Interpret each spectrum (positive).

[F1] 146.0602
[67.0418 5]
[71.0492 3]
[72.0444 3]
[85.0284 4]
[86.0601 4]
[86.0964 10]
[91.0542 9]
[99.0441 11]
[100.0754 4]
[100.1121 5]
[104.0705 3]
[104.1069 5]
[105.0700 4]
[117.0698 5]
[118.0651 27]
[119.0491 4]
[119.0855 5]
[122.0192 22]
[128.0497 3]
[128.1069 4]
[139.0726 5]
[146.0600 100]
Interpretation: Best ion formula, uncertain: C9H8NO+. RT 0.6 min.

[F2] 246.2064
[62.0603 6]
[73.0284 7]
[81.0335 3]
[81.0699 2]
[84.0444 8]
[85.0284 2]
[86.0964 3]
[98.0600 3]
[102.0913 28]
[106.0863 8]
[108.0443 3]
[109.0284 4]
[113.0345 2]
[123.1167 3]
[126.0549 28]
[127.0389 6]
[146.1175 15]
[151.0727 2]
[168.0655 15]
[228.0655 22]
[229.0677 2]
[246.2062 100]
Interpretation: Ion formula C13H28NO3+; adduct and structure open. This scan alone may not settle the call. RT 0.4 min.

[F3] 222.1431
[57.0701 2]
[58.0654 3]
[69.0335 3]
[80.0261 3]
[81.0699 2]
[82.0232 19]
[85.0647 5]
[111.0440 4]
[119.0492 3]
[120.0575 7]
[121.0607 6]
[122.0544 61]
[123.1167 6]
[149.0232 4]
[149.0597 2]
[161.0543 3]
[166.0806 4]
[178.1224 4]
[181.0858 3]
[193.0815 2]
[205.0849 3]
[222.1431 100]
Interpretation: Best ion formula, uncertain: C11H23ClNO+. The selected precursor is its M+2 isotope peak. RT 0.5 min.

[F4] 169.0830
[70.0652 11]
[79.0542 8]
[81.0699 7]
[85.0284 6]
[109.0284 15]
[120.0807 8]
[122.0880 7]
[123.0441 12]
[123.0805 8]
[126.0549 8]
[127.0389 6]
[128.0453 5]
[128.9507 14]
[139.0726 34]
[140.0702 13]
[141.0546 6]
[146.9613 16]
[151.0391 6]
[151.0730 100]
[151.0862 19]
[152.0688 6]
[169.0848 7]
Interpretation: Best ion formula, uncertain: C5H9N6O+. Another ion of the same compound would help confirm this. (p = 0.76). RT 0.5 min.

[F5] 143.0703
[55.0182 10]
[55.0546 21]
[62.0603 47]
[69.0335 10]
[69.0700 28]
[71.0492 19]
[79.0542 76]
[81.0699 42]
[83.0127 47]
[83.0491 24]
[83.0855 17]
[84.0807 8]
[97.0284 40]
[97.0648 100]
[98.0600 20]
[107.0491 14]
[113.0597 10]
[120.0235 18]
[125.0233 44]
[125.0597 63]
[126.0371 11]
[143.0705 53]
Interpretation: Likely formula C7H10O3 ([M+H]+, ion C7H11O3+). (p = 0.83). RT 0.5 min.
Fragment ions: 143.0705 = C7H11O3+ (precursor) | 125.0597 = C7H9O2+ loss of H2O | 113.0597 = C6H9O2+ loss of CH2O | 107.0491 = C7H7O+ loss of 2 H2O | 97.0648 = C6H9O+ loss of CH2O2 | 97.0284 = C5H5O2+ loss of C2H6O | 83.0491 = C5H7O+ loss of C2H4O2 | 83.0127 = C4H3O2+ loss of C3H8O | 81.0699 = C6H9+ loss of CH2O3 | 79.0542 = C6H7+ loss of CH2O2 + H2O | 71.0492 = C4H7O+ loss of C3H4O2 | 69.0700 = C5H9+ loss of C2H2O3 | 69.0335 = C4H5O+ loss of C3H6O2 | 55.0546 = C4H7+ loss of C3H4O3 | 55.0182 = C3H3O+ loss of C4H8O2

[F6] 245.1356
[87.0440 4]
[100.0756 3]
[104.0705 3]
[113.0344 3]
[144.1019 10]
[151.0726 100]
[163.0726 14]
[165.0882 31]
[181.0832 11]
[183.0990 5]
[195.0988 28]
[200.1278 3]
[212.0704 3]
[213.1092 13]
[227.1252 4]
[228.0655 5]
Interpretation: Best ion formula, uncertain: C8H17N6O3+. This scan alone may not settle the call. (p = 0.69). RT 0.6 min.
Fragment ions: 213.1092 = C7H13N6O2+ loss of CH4O | 195.0988 = C7H11N6O+ loss of CH6O2 | 183.0990 = C6H11N6O+ loss of C2H6O2 | 181.0832 = C6H9N6O+ loss of C2H8O2 | 165.0882 = C6H9N6+ loss of C2H8O3 | 163.0726 = C6H7N6+ loss of C2H10O3
Possible structures for C8H16N6O3 [M+H]+ (probability): COCNc1nc(NCO)nc(NCOC)n1: 25% | COCN(COC)c1nc(N)nc(NCO)n1: 11% | not listed: 64%

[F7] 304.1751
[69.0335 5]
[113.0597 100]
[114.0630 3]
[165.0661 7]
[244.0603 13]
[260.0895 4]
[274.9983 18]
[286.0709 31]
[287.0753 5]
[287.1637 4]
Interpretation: Tentatively C=C(C)C(=O)OCCOCCOCCOC(=O)C(=C)C or a related isomer (C14H22O6, [M+NH4]+). (p = 0.52). RT 0.5 min.
Fragment ions: 113.0597 = C6H9O2+ | 69.0335 = C4H5O+
Possible structures for C14H22O6 [M+NH4]+ (probability): C=C(C)C(=O)OCCOCCOCCOC(=O)C(=C)C: 43% | not listed: 57%

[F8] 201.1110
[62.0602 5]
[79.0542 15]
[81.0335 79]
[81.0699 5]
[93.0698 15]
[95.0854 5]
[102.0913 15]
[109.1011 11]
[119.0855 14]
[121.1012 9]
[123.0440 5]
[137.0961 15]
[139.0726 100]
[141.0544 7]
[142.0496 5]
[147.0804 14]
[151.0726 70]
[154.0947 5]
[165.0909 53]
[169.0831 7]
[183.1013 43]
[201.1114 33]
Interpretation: Likely formula C10H16O4 ([M+H]+, ion C10H17O4+). (p = 0.73). RT 0.4 min.
Fragment ions: 201.1114 = C10H17O4+ (precursor) | 183.1013 = C10H15O3+ loss of H2O | 165.0909 = C10H13O2+ loss of 2 H2O | 147.0804 = C10H11O+ loss of 3 H2O | 141.0544 = C7H9O3+ loss of C3H8O | 137.0961 = C9H13O+ loss of CH2O2 + H2O | 123.0440 = C7H7O2+ loss of C3H10O2 | 119.0855 = C9H11+ loss of CH6O4 | 109.1011 = C8H13+ loss of C2H4O4 | 95.0854 = C7H11+ | 93.0698 = C7H9+ | 81.0699 = C6H9+ | 81.0335 = C5H5O+ | 79.0542 = C6H7+

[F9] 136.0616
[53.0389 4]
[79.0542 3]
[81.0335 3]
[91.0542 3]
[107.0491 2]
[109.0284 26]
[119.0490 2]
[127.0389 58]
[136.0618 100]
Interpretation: Best ion formula, uncertain: C5H6N5+. RT 0.4 min.

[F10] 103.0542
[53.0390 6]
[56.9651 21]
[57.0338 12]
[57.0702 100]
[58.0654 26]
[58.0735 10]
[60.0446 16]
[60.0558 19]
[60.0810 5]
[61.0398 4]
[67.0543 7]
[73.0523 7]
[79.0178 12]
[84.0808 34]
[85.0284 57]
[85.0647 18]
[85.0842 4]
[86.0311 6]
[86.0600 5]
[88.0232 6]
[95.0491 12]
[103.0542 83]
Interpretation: No confident match or formula. RT 0.5 min.

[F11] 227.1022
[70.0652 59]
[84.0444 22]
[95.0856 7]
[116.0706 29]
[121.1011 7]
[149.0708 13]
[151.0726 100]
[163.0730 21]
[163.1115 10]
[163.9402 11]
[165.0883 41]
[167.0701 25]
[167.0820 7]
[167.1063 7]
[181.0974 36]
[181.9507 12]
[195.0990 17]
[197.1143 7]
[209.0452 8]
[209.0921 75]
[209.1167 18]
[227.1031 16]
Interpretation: Likely formula C10H14N2O4 ([M+H]+, ion C10H15N2O4+). Class: Carboxylic acids and derivatives. (p = 0.89). RT 0.6 min.
Fragment ions: 227.1031 = C10H15N2O4+ (precursor) | 209.0921 = C10H13N2O3+ loss of H2O | 181.0974 = C9H13N2O2+ loss of CH2O2 | 167.0820 = C8H11N2O2+ loss of C2H4O2 | 167.0701 = C9H11O3+ loss of CH4N2O | 149.0708 = C8H9N2O+ loss of C2H6O3 | 116.0706 = C5H10NO2+ | 95.0856 = C7H11+ | 84.0444 = C4H6NO+ | 70.0652 = C4H8N+
Possible structures for C10H14N2O4 [M+H]+ (probability): PyroGlu-Pro, O=C1CCC(C(=O)N2CCCC2C(=O)O)N1: 10% | Cyclo(Pro-Glu), O=C(O)CCC1NC(=O)C2CCCN2C1=O: 4% | not listed: 86%

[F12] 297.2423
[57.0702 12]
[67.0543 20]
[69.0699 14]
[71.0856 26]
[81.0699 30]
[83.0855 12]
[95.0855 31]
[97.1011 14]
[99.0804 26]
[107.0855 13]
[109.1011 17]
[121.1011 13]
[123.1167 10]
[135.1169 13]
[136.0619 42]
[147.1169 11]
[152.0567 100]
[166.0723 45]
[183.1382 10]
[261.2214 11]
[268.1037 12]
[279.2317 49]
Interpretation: Ion formula C18H33O3+; adduct and structure open. (p = 1.00). RT 0.5 min.
Fragment ions: 279.2317 = C18H31O2+ loss of H2O | 261.2214 = C18H29O+ loss of 2 H2O | 183.1382 = C11H19O2+ | 147.1169 = C11H15+ | 135.1169 = C10H15+ | 123.1167 = C9H15+ | 109.1011 = C8H13+ | 107.0855 = C8H11+ | 99.0804 = C6H11O+ | 97.1011 = C7H13+ | 95.0855 = C7H11+ | 83.0855 = C6H11+ | 81.0699 = C6H9+ | 71.0856 = C5H11+ | 69.0699 = C5H9+ | 67.0543 = C5H7+ | 57.0702 = C4H9+

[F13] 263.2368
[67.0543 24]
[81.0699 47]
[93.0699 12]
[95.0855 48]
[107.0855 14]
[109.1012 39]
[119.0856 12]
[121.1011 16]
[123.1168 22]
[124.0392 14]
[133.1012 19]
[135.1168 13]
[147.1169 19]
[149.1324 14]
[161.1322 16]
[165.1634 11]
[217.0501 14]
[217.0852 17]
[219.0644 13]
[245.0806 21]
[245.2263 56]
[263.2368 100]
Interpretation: Ion formula C18H31O+; adduct and structure open. Class: Fatty Acyls. (p = 1.00). RT 0.5 min.
Fragment ions: 263.2368 = C18H31O+ (precursor) | 245.2263 = C18H29+ loss of H2O | 165.1634 = C12H21+ loss of C6H10O | 161.1322 = C12H17+ | 149.1324 = C11H17+ | 147.1169 = C11H15+ | 135.1168 = C10H15+ | 133.1012 = C10H13+ | 123.1168 = C9H15+ | 119.0856 = C9H11+ | 109.1012 = C8H13+ | 107.0855 = C8H11+ | 95.0855 = C7H11+ | 93.0699 = C7H9+ | 81.0699 = C6H9+ | 67.0543 = C5H7+

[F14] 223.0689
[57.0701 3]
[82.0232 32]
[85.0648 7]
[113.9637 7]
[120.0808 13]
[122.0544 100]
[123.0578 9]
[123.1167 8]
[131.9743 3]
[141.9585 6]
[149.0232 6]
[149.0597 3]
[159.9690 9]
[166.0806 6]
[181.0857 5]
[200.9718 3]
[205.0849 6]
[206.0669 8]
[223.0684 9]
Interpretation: Ion formula C8H12N2NaO4+; adduct and structure open. Another ion of the same compound would help confirm this. RT 0.6 min.

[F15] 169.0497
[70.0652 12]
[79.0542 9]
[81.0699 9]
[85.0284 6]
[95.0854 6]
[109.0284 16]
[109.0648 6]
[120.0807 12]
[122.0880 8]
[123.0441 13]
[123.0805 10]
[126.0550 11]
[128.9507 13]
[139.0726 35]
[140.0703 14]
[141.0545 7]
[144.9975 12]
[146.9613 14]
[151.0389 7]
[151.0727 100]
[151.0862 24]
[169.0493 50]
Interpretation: Neutral losses: CH2O2 to 123.0441, C2H4O2 to 109.0284. Low-mass fragments fit 141.0545 C7H9O3+, 123.0441 C7H7O2+, 109.0648 C7H9O+, 109.0284 C6H5O2+, 85.0284 C4H5O2+, 81.0699 C6H9+, 79.0542 C6H7+. RT 0.5 min.

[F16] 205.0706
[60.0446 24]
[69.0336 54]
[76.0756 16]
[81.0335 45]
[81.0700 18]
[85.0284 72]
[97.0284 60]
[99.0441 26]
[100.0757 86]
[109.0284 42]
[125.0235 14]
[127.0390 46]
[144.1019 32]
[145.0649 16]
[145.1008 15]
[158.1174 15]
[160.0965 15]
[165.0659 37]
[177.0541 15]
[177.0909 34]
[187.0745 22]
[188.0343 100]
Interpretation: Best ion formula, uncertain: C8H13O6+. RT 0.5 min.

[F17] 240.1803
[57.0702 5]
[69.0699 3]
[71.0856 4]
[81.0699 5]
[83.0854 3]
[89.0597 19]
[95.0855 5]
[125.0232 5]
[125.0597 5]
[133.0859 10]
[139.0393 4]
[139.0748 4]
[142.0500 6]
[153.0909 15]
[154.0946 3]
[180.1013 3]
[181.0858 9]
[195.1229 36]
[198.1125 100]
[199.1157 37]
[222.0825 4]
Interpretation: Best ion formula, uncertain: C10H26NO5+. This scan alone may not settle the call. Some main peaks are unassigned, so the spectrum may be mixed. RT 0.5 min.

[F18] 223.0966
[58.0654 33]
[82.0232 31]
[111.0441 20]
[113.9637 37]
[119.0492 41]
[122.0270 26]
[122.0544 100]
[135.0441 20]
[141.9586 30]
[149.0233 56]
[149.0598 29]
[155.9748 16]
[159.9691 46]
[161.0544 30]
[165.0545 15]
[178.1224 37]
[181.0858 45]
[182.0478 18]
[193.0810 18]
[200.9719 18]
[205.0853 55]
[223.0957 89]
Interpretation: Likely formula C12H14O4 ([M+H]+, ion C12H15O4+). RT 0.4 min.

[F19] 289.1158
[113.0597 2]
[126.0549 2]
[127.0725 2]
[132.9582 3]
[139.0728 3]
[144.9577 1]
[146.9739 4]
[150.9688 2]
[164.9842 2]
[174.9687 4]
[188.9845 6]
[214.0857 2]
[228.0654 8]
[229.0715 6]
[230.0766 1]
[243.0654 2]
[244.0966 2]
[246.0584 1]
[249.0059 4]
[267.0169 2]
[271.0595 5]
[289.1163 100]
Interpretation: Best ion formula, uncertain: C13H18N2NaO4+. Another ion of the same compound would help confirm this. RT 0.5 min.

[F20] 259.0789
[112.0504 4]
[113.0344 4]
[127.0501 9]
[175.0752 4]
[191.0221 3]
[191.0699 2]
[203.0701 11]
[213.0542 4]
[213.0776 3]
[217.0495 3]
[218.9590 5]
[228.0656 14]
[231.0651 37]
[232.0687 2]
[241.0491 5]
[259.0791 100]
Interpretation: Best ion formula, uncertain: C9H16NaO7+. Another ion of the same compound would help confirm this. RT 0.4 min.

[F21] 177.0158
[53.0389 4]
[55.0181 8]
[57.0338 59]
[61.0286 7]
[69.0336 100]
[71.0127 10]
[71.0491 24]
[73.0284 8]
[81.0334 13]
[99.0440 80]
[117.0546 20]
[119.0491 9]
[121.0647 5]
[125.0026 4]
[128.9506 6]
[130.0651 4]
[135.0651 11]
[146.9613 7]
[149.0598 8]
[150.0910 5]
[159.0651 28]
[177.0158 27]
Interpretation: Best ion formula, uncertain: C7H6NaO4+. This scan alone may not settle the call. (p = 0.82). RT 0.5 min.
Fragment ions: 177.0158 = C7H6NaO4+ (precursor) | 81.0334 = C5H5O+ loss of C2HNaO3 | 73.0284 = C3H5O2+ | 71.0127 = C3H3O2+ | 69.0336 = C4H5O+ | 57.0338 = C3H5O+ | 55.0181 = C3H3O+ | 53.0389 = C4H5+

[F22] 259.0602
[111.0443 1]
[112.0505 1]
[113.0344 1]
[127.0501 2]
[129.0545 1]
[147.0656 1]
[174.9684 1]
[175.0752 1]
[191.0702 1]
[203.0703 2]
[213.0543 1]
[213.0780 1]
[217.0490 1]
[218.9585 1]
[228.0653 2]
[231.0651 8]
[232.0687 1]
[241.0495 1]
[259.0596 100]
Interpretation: Best ion formula, uncertain: C14H11O5+. (p = 0.65). RT 0.4 min.
Fragment ions: 259.0596 = C14H11O5+ (precursor) | 241.0495 = C14H9O4+ loss of H2O | 231.0651 = C13H11O4+ loss of CO | 217.0490 = C12H9O4+ loss of C2H2O | 213.0543 = C13H9O3+ loss of CH2O2 | 203.0703 = C12H11O3+ loss of C2O2 | 175.0752 = C11H11O2+ loss of C3O3 | 111.0443 = C6H7O2+
Possible structures for C14H10O5 [M+H]+ (probability): Cc1c2cc(O)c(=O)cc-2oc2cc(O)c(O)cc12: 6% | Alternariol, Cc1cc(O)cc2oc(=O)c3c(O)cc(O)cc3c12: 4% | 9-hydroxy-7-methoxy-1H-benzo[g]isochromene-5,10-dione, COc1cc(O)c2c(c1)C(=O)C1=C(COC=C1)C2=O: 4% | CC1=C(C)C(=O)c2c(cc(C=O)c(O)c2C=O)C1=O: 3% | not listed: 83%

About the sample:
Organism or sample type: Alternaria
Acquired on: Q Exactive
Study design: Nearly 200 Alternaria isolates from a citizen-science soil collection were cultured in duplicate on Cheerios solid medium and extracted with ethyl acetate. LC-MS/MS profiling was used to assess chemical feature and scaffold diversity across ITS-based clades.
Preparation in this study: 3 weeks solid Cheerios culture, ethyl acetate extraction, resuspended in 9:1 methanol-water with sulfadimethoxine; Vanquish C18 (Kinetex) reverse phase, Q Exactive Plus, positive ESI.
Material: fungal culture extract
Extract: ethyl acetate
Method: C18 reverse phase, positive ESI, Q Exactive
Time: 3 weeks
Project: Chemical and Genetic Fungal Diversity
Repository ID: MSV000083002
